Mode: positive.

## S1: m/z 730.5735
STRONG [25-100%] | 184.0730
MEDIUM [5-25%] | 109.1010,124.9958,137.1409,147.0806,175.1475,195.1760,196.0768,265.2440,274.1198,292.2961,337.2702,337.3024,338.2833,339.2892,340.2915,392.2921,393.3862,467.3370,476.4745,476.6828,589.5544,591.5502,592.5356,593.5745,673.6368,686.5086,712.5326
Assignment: Best ion formula, uncertain: C41H81NO7P+. Class: Glycerophospholipids. RT 8.7 min.
Peaks:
109.1010 = C8H13+
147.0806 = C10H11O+
175.1475 = C13H19+
337.2702 = C21H37O3+
339.2892 = C21H39O3+
589.5544 = C39H73O3+ loss of C2H8NO4P
592.5356 = C34H75NO4P+ loss of C7H6O3
686.5086 = C38H73NO7P+ loss of C3H8

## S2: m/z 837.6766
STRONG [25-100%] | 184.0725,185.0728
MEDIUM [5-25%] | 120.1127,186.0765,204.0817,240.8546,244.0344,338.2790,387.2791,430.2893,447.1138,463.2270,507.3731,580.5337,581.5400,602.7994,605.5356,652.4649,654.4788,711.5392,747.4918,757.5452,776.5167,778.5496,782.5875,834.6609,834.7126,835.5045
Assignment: Best ion formula, uncertain: C49H94N2O6P+. A better scan would help confirm this. RT 8.8 min.

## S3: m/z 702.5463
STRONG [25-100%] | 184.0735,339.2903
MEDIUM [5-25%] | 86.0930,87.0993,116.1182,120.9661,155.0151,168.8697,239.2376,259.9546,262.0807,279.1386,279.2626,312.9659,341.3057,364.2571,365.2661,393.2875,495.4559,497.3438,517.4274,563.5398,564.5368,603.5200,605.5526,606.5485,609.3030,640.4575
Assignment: Best ion formula, uncertain: C39H77NO7P+. A better scan would help confirm this. RT 9.0 min.
Peaks:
239.2376 = C16H31O+
262.0807 = C10H17NO5P+
279.1386 = C19H19O2+
339.2903 = C21H39O3+
341.3057 = C21H41O3+
364.2571 = C18H39NO4P+
365.2661 = C22H37O4+
563.5398 = C37H71O3+ loss of C2H6NO4P
605.5526 = C39H73O4+ loss of H4NO3P
606.5485 = C38H72NO4+ loss of CH5O3P

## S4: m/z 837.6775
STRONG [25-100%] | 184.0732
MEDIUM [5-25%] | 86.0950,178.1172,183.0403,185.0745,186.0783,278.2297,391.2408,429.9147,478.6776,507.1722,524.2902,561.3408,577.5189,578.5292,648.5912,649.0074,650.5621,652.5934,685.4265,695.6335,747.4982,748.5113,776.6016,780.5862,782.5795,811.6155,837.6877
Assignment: Best ion formula, uncertain: C49H94N2O6P+. A better scan would help confirm this. RT 9.1 min.
Peaks:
86.0950 = C5H12N+
650.5621 = C40H77NO3P+ loss of C9H17NO3
837.6877 = C49H94N2O6P+ precursor

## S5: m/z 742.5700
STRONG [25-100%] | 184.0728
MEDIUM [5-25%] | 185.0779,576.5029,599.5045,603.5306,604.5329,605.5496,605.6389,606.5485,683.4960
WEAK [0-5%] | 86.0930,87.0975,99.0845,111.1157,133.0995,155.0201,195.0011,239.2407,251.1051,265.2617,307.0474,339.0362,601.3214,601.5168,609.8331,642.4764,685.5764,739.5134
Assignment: Tentatively the lipid PC O-34:3 (C42H80NO7P, [M+H]+). A better scan would help confirm this. RT 9.6 min.
Peaks:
111.1157 = C8H15+
133.0995 = C10H13+
599.5045 = C39H67O4+ loss of C3H14NO3P
601.5168 = C39H69O4+ loss of C3H12NO3P
603.5306 = C39H71O4+ loss of C3H10NO3P
605.5496 = C39H73O4+ loss of C3H8NO3P
683.4960 = C39H72O7P+ loss of C3H9N

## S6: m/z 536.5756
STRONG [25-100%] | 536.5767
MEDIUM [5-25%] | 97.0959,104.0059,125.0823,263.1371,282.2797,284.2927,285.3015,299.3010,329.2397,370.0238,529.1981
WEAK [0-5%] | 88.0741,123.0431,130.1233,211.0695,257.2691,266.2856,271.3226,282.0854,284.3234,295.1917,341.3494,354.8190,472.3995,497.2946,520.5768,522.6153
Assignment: By mass alone: 130.1233 C7H16NO+, 88.0741 C4H10NO+. Candidate ion formulas, none certain: C36H74NO+ (score 0.24, explains 44%). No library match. RT 9.6 min.

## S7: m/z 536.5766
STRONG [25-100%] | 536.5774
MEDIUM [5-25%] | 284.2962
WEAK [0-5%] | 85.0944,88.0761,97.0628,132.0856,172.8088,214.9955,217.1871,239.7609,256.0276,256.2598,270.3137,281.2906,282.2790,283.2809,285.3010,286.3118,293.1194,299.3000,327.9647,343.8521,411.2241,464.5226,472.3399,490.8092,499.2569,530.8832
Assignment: Best ion formula, uncertain: C36H74NO+. RT 10.1 min.

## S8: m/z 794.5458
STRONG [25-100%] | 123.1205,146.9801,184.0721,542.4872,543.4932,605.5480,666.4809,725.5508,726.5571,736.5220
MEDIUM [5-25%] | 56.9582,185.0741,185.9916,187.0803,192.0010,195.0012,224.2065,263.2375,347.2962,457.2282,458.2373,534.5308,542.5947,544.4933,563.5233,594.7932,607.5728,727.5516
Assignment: Tentatively the lipid PC 36:7 (C44H74NO8P, [M+NH4]+). What was isolated is the M+1 isotope of that ion. RT 10.1 min.

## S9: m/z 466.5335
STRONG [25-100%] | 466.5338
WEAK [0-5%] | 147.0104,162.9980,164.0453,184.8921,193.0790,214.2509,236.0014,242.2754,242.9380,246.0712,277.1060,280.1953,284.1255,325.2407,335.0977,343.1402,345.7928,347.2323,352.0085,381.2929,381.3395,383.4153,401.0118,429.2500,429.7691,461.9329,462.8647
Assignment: Best ion formula, uncertain: C32H68N+. RT 10.2 min.

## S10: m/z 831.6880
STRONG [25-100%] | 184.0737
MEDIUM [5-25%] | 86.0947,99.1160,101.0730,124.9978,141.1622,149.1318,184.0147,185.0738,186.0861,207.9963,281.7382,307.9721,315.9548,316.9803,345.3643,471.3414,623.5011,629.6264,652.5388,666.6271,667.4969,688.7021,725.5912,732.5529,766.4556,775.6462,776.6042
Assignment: Best ion formula, uncertain: C47H96N2O7P+. RT 10.3 min.
Peaks:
86.0947 = C5H12N+
99.1160 = C7H15+
124.9978 = C4HN2O3+
141.1622 = C10H21+
149.1318 = C11H17+
184.0147 = C7H7NO3P+
623.5011 = C34H72O7P+
629.6264 = C43H81O2+

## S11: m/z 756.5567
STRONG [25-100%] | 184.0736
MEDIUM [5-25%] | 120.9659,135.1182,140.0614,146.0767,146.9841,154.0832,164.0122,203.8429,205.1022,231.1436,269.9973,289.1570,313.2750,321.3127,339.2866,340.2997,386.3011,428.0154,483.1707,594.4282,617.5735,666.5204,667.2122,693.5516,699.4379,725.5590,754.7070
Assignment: Ion C42H79NO8P+, likely [M+H]+ of C42H78NO8P; structure open. Class: Glycerophospholipids. RT 10.5 min.
Peaks:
146.9841 = C4H4O4P+
205.1022 = C16H13+
321.3127 = C22H41O+
339.2866 = C21H39O3+
340.2997 = C24H38N+
594.4282 = C34H61NO5P+ loss of C8H18O3
666.5204 = C39H73NO5P+ loss of C3H6O3

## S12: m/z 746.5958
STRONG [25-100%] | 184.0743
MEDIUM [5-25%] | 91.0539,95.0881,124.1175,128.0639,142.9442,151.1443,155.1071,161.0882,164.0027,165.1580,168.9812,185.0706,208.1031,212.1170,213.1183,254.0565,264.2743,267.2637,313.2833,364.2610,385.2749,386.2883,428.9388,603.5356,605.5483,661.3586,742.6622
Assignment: By mass alone: 155.1071 C9H15O2+, 91.0539 C7H7+. No confident formula. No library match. RT 10.7 min.

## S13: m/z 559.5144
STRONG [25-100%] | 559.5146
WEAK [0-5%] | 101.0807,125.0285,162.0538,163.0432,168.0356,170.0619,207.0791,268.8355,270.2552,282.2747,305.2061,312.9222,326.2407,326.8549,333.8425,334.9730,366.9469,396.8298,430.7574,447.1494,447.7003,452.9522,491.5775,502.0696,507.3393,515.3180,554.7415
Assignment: Best ion formula, uncertain: C34H68N2NaO2+. This ion alone may not settle the call. RT 10.7 min.

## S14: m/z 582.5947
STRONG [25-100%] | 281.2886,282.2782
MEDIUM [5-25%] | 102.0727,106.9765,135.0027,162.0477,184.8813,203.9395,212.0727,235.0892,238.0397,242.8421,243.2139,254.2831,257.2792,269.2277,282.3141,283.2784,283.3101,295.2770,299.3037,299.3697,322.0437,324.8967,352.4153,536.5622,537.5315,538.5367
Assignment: Best ion formula, uncertain: C36H76N3O2+. This ion alone may not settle the call. RT 10.8 min.
Peaks:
254.2831 = C17H36N+
269.2277 = C20H29+
282.2782 = C18H36NO+
282.3141 = C19H40N+
283.3101 = C18H39N2+
299.3037 = C18H39N2O+
537.5315 = C34H69N2O2+ loss of C2H7N

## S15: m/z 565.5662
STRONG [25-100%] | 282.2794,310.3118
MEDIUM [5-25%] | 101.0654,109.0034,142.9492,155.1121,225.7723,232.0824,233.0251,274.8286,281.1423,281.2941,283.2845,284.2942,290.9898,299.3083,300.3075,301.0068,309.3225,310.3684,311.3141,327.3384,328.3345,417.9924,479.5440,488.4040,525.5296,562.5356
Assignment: Best ion formula, uncertain: C36H73N2O2+. RT 10.8 min.
Peaks:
281.2941 = C18H37N2+
282.2794 = C18H36NO+
284.2942 = C18H38NO+
310.3118 = C20H40NO+
327.3384 = C20H43N2O+
525.5296 = C33H69N2O2+ loss of C3H4
Chance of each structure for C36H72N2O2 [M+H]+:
N-[2-(hexadecanoylamino)ethyl]octadecanamide, CCCCCCCCCCCCCCCCCC(=O)NCCNC(=O)CCCCCCCCCCCCCCC: 0.20
N-[4-(hexadecanoylamino)butyl]hexadecanamide, CCCCCCCCCCCCCCCC(=O)NCCCCNC(=O)CCCCCCCCCCCCCCC: 0.05
other: 0.75

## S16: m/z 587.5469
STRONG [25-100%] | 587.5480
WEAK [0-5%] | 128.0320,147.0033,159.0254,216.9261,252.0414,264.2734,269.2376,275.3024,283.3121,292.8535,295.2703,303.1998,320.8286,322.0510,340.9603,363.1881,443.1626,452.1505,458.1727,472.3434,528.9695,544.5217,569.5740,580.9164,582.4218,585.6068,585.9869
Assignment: Best ion formula, uncertain: C36H72N2NaO2+. This ion alone may not settle the call. RT 10.9 min.

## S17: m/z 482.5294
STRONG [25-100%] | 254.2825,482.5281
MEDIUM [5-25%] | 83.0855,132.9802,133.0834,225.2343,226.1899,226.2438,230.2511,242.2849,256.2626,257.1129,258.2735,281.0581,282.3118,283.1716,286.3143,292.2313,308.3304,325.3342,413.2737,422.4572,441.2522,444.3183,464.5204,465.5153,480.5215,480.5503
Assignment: Composition C32H68NO+; not identified further. A better scan would help confirm this. Some main peaks are unassigned, so the spectrum may be mixed. RT 10.9 min.

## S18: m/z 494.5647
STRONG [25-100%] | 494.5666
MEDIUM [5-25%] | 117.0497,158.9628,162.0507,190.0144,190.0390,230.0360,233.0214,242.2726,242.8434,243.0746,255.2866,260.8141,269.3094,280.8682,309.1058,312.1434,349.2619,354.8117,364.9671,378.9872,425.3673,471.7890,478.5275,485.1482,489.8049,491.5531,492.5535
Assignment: Best ion formula, uncertain: C34H72N+. Some main peaks are unassigned, so the spectrum may be mixed. RT 10.9 min.

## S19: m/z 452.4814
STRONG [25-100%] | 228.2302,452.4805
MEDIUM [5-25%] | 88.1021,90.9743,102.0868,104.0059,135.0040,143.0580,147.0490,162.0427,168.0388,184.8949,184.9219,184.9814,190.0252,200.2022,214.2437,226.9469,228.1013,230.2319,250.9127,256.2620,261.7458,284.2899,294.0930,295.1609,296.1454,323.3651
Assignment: Best ion formula, uncertain: C30H62NO+. RT 11.0 min.

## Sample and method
Acquired on: maXis
Study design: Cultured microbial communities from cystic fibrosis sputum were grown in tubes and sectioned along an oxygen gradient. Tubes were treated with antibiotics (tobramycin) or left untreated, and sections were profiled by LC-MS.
Run type: blank
Project: 3D WinCF Tubes
